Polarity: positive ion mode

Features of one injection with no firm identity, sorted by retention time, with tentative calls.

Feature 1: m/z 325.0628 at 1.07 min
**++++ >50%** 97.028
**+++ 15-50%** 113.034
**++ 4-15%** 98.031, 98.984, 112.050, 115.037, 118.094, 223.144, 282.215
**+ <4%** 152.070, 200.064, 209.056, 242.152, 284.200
Formula candidates: C12H13N4O5S+ (62% of fragment height).

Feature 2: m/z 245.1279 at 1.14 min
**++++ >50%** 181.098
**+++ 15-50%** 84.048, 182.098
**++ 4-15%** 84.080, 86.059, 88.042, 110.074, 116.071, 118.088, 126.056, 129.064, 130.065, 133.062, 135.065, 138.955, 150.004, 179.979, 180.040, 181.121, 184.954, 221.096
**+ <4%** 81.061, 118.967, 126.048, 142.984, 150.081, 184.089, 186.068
Formula candidates: C14H17N2O2+ (63% of fragment height). Fragments with one fitting formula: 118.088 C5H12NO2+, 116.071 C5H10NO2+, 86.059 C4H8NO+, 84.080 C5H10N+.

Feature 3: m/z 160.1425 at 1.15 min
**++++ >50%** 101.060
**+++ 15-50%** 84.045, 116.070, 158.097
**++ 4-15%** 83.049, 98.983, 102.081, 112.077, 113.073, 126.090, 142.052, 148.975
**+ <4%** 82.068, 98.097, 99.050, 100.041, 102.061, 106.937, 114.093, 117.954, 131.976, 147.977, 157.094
Unknown.

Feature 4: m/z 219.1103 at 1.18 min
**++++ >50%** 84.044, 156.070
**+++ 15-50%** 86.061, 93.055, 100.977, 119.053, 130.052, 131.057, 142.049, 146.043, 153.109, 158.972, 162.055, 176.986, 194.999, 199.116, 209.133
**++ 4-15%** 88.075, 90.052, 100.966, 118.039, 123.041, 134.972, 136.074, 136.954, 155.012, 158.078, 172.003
Fragments with one fitting formula: 88.075 C4H10NO+, 86.061 C4H8NO+.

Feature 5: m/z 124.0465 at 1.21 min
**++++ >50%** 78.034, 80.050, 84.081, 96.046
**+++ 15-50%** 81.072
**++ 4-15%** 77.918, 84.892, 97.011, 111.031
Not annotated.

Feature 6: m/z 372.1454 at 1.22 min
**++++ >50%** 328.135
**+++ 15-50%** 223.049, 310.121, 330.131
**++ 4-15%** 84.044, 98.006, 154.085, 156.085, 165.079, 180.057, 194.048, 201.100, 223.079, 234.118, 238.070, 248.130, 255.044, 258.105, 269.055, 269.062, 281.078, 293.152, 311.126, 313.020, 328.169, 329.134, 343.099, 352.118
Losses from the precursor: C2H2O to 330.131, HNCO to 329.134.

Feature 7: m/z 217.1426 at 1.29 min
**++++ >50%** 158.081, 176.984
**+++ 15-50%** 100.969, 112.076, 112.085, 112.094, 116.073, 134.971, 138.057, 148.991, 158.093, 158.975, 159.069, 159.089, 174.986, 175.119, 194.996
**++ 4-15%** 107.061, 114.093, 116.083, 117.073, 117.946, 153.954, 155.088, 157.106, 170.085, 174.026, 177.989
Unknown.

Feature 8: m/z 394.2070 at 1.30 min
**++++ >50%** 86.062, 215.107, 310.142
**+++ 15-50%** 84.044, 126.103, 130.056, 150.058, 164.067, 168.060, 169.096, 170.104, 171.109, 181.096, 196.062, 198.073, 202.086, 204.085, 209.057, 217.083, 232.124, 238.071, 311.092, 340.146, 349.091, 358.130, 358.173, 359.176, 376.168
Fragments with one fitting formula: 86.062 C4H8NO+.

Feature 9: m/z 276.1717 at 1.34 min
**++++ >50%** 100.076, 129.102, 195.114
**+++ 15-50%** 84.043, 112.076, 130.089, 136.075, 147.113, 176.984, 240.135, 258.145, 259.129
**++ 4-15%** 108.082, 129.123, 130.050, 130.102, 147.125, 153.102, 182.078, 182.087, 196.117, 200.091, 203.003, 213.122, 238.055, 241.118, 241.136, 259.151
Formula candidates: C15H22N3O2+ (58% of fragment height). Fragments with one fitting formula: 108.082 C7H10N+.

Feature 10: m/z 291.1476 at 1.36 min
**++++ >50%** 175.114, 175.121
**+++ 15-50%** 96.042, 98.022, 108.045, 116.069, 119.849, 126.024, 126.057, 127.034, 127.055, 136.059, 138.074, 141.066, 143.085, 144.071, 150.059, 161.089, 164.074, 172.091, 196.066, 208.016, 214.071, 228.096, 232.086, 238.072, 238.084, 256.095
Fragments with one fitting formula: 116.069 C5H10NO2+.

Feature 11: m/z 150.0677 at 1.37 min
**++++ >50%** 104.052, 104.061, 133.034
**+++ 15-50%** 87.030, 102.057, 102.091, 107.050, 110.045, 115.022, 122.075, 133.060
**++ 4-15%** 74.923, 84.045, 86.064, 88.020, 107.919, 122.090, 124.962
Losses from the precursor: CH2O2 to 104.061.

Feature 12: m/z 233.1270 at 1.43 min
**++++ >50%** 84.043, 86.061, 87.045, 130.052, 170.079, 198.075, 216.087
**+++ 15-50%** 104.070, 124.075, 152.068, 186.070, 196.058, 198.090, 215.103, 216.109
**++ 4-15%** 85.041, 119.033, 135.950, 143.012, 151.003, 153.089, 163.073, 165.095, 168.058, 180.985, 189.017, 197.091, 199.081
Losses from the precursor: H2O + NH3 to 198.090. Fragments with one fitting formula: 104.070 C4H10NO2+, 87.045 C4H7O2+, 86.061 C4H8NO+, 85.041 C3H5N2O+.

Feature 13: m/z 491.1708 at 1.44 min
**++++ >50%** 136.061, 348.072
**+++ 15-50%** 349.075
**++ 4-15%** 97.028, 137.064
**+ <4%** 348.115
No confident match or formula.

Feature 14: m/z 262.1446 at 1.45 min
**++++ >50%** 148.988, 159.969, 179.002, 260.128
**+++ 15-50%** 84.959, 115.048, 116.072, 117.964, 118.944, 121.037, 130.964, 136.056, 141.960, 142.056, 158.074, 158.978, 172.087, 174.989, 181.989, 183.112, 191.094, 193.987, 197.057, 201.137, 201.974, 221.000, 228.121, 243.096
Fragments with one fitting formula: 116.072 C5H10NO2+.

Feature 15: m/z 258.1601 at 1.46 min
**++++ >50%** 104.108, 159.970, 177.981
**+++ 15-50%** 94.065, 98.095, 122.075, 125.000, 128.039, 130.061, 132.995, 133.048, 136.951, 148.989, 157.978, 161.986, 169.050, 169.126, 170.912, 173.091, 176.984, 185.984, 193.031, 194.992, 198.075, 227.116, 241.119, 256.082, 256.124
Losses from the precursor: CH5N to 227.116. Fragments with one fitting formula: 104.108 C5H14NO+, 98.095 C6H12N+. Possible markers: 104.108 (choline).

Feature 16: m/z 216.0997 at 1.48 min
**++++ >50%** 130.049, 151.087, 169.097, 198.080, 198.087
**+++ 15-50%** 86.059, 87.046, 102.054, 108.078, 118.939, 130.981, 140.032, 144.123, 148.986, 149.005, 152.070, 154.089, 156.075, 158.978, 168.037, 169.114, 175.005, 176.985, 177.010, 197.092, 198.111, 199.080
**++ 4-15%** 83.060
Losses from the precursor: H2O to 198.087, C2H4O2 to 156.075. Fragments with one fitting formula: 102.054 C4H8NO2+, 87.046 C4H7O2+, 86.059 C4H8NO+.

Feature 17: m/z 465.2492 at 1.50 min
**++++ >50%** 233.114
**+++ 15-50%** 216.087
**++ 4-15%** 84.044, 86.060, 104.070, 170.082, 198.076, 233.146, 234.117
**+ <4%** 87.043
Formula candidates: C20H37N2O10+ (93% of fragment height). Fragments with one fitting formula: 104.070 C4H10NO2+, 86.060 C4H8NO+.

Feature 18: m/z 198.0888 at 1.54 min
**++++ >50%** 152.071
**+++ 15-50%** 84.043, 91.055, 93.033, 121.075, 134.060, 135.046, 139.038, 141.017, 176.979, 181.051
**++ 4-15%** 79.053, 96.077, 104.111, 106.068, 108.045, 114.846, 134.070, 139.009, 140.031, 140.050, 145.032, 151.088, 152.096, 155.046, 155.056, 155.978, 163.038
Formula candidates: C8H12N3O3+ (71% of fragment height). Losses from the precursor: CH2O2 + H2O to 134.070.

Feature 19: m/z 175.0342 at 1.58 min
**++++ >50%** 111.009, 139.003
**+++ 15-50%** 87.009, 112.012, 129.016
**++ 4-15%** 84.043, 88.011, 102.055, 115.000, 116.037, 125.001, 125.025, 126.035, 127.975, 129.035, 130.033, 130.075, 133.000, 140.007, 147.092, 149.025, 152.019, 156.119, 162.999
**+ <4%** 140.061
Fragments with one fitting formula: 87.009 C3H3O3+.
